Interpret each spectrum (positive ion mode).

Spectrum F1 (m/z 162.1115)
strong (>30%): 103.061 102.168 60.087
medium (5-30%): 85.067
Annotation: The ion is C7H16NO3+. This scan alone may not settle the call. Some main peaks are unassigned, so the spectrum may be mixed. RT = 113 s

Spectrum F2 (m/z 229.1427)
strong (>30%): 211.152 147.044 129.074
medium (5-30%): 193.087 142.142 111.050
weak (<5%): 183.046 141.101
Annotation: Tentative composition C12H21O4+. This scan alone may not settle the call. Some main peaks are unassigned, so the spectrum may be mixed. RT = 361 s

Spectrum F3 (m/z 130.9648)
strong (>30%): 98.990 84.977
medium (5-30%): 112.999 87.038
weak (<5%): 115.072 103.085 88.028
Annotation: Reads as inorganic or metal-containing ion. This scan alone may not settle the call. (p = 0.77). RT = 86 s

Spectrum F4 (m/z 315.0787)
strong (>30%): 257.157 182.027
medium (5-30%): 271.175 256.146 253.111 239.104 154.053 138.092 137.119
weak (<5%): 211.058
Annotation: The ion is C10H16N2NaO8+. This scan alone may not settle the call. Some main peaks are unassigned, so the spectrum may be mixed. RT = 219 s

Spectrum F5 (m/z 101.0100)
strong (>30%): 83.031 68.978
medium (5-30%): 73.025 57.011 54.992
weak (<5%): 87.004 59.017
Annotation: Reads as inorganic or metal-containing ion. This scan alone may not settle the call. (p = 0.78). RT = 86 s

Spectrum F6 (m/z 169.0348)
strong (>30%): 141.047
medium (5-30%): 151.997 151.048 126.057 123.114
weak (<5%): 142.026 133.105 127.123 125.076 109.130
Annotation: Tentative composition C5H5N4O3+. This scan alone may not settle the call. Some main peaks are unassigned, so the spectrum may be mixed. RT = 240 s

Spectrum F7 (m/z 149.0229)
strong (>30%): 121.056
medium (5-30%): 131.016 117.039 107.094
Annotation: Tentative composition C8H5O3+. This scan alone may not settle the call. Some main peaks are unassigned, so the spectrum may be mixed. RT = 38 s

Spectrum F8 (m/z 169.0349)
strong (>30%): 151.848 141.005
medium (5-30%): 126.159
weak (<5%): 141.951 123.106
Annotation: [M+H]+ of C5H4N4O3, probably Uric acid, O=c1[nH]c(=O)c2[nH]c(O)nc2[nH]1. This scan alone may not settle the call. (p = 0.72). RT = 174 s.
Ranked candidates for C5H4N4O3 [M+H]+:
0.72 Uric acid, O=c1[nH]c(=O)c2[nH]c(O)nc2[nH]1
0.28 other

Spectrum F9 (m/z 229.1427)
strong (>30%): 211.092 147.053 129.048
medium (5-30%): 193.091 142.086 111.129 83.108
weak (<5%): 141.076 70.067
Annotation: The ion is C12H21O4+. This scan alone may not settle the call. Some main peaks are unassigned, so the spectrum may be mixed. RT = 294 s

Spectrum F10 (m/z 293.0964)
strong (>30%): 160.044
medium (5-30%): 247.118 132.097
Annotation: The ion is C10H17N2O8+. This scan alone may not settle the call. RT = 119 s

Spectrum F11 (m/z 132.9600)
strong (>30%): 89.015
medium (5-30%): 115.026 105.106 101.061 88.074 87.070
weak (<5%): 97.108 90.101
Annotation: Reads as inorganic or metal-containing ion. This scan alone may not settle the call. (p = 0.78). RT = 78 s

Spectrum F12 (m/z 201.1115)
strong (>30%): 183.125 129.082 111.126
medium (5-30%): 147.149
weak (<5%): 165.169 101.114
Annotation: Tentative composition C10H17O4+. This scan alone may not settle the call. Some main peaks are unassigned, so the spectrum may be mixed. RT = 309 s

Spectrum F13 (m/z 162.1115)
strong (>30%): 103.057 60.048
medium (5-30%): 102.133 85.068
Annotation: Tentative composition C7H16NO3+. This scan alone may not settle the call. Some main peaks are unassigned, so the spectrum may be mixed. RT = 129 s

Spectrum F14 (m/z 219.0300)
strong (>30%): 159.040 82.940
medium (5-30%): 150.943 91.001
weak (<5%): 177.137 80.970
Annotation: Reads as inorganic or metal-containing ion. This scan alone may not settle the call. (p = 0.78). RT = 105 s

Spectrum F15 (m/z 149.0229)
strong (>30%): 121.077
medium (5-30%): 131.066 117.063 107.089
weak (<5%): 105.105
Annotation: Tentative composition C8H5O3+. This scan alone may not settle the call. Some main peaks are unassigned, so the spectrum may be mixed. RT = 69 s

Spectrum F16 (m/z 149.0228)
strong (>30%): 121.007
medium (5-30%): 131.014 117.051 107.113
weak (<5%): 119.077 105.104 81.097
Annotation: Tentative composition C8H5O3+. This scan alone may not settle the call. Some main peaks are unassigned, so the spectrum may be mixed. RT = 371 s

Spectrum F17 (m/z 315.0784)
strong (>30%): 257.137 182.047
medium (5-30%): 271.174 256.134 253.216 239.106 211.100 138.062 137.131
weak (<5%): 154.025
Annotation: Tentative composition C10H16N2NaO8+. This scan alone may not settle the call. Some main peaks are unassigned, so the spectrum may be mixed. RT = 171 s

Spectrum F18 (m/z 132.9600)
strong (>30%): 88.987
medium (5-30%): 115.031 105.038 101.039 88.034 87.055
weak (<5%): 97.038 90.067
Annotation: Reads as inorganic or metal-containing ion. This scan alone may not settle the call. (p = 0.78). RT = 21 s

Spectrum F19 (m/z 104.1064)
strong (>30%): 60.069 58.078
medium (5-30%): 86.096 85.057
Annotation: Tentative composition C5H14NO+. Some main peaks are unassigned, so the spectrum may be mixed. RT = 111 s

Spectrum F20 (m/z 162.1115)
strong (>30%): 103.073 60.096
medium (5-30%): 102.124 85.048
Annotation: Tentative composition C7H16NO3+. This scan alone may not settle the call. Some main peaks are unassigned, so the spectrum may be mixed. RT = 111 s

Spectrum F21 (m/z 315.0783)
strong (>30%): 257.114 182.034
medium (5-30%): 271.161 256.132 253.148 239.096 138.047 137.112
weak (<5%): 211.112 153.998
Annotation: Tentative composition C10H16N2NaO8+. This scan alone may not settle the call. Some main peaks are unassigned, so the spectrum may be mixed. RT = 122 s

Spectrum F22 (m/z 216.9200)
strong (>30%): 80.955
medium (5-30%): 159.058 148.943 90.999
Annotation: Reads as inorganic or metal-containing ion. (p = 0.80). RT = 103 s

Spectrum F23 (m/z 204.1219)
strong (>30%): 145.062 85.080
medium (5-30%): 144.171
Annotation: The ion is C9H18NO4+. This scan alone may not settle the call. Some main peaks are unassigned, so the spectrum may be mixed. RT = 119 s

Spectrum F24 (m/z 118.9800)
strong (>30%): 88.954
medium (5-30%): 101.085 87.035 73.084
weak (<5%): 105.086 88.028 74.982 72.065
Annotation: Reads as inorganic or metal-containing ion. This scan alone may not settle the call. (p = 0.78). RT = 22 s

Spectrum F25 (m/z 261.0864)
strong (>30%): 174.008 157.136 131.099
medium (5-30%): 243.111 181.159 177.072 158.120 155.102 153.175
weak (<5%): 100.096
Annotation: The ion is C8H18N2NaO4S+. This scan alone may not settle the call. Some main peaks are unassigned, so the spectrum may be mixed. RT = 110 s

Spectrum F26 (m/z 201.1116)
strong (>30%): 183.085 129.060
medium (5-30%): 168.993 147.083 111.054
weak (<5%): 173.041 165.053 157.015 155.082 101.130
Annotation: Tentative composition C10H17O4+. This scan alone may not settle the call. Some main peaks are unassigned, so the spectrum may be mixed. RT = 73 s

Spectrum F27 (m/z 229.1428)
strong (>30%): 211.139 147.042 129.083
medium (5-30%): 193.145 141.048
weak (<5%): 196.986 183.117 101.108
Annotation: Tentative composition C12H21O4+. This scan alone may not settle the call. Some main peaks are unassigned, so the spectrum may be mixed. RT = 65 s

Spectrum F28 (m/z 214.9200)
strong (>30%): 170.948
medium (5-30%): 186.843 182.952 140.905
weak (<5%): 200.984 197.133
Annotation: Reads as inorganic or metal-containing ion. This scan alone may not settle the call. (p = 0.78). RT = 94 s

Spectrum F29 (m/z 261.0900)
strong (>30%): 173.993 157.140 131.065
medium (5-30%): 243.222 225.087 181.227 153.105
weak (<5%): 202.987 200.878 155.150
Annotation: The ion is C8H18N2NaO4S+. This scan alone may not settle the call. Some main peaks are unassigned, so the spectrum may be mixed. RT = 112 s

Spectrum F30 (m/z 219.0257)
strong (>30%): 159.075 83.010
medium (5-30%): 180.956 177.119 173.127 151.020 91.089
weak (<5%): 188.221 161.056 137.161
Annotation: Reads as inorganic or metal-containing ion. This scan alone may not settle the call. (p = 0.78). RT = 121 s

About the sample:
Source: Homo sapiens
Acquired on: LTQ Orbitrap Velos (Thermo Scientific)
Material: maternal plasma
Project: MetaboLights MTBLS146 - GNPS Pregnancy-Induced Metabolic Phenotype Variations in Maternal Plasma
Tags: Homo sapiens
Accession: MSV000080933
